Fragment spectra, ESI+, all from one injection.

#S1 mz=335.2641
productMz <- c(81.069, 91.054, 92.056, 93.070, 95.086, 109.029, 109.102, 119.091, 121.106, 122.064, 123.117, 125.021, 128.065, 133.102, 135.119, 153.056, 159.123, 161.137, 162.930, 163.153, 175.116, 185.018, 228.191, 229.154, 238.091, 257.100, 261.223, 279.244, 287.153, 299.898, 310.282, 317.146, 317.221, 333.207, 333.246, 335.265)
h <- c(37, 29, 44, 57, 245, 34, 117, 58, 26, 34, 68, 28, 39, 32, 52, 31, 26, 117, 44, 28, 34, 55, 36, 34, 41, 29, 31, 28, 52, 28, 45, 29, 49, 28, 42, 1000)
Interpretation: Low-mass fragments fit 133.102 C10H13+, 123.117 C9H15+, 109.102 C8H13+, 109.029 C6H5O2+, 95.086 C7H11+, 93.070 C7H9+, 91.054 C7H7+. Retention time: 6.3 min.

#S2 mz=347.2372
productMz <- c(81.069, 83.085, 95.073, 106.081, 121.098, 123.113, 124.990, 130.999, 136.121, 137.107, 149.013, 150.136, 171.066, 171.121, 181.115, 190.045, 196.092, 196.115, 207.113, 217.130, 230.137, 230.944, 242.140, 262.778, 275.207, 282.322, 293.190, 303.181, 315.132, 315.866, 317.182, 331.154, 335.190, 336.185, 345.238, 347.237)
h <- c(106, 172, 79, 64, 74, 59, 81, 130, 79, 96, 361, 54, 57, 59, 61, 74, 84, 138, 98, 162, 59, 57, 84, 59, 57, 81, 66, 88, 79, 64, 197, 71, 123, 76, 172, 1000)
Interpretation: Low-mass fragments fit 137.107 C8H13N2+, 83.085 C6H11+. Retention time: 6.4 min.

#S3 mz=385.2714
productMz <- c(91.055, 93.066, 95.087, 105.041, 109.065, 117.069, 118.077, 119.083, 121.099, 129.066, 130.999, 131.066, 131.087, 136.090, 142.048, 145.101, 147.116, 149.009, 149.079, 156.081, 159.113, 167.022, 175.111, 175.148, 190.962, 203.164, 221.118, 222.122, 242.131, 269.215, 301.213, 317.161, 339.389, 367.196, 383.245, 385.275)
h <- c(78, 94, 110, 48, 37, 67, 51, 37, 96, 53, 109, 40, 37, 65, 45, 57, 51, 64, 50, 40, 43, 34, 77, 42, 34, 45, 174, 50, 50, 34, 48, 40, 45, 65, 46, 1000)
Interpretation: Tentative composition C25H37O3+. A better scan would help confirm this. Retention time: 6.6 min.

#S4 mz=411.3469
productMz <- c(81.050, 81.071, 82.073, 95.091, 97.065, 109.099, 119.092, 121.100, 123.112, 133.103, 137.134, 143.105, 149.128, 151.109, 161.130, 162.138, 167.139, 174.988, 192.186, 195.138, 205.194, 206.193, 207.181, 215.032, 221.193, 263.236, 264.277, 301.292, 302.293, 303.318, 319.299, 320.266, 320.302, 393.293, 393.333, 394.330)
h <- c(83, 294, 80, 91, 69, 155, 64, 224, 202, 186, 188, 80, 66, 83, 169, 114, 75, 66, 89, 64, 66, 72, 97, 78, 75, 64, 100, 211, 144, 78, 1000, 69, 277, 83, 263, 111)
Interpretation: Likely the lipid MG 22:2 (C25H46O4, [M+H]+). Retention time: 7.8 min.
Peak assignments: 393.333: C25H45O3+; 319.299: C22H39O+; 263.236: C18H31O+; 205.194: C15H25+; 195.138: C12H19O2+; 121.100: C9H13+; 97.065: C6H9O+; 81.071: C6H9+

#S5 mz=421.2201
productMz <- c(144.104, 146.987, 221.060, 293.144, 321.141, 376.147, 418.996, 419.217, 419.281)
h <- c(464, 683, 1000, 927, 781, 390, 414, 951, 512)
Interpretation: Tentative composition C21H34NaO7+. This spectrum alone may not be enough to confirm it. Retention time: 10.3 min.

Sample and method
Organism: Homo sapiens
Acquired on: impact
Study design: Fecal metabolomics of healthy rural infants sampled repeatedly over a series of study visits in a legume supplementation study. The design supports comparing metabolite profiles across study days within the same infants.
Extract: ethanol-water (9:1)
Time: day 12
Material: feces
Method: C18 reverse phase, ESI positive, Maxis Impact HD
Clinical group: healthy
Dataset: Malawi Legume Study
Accession: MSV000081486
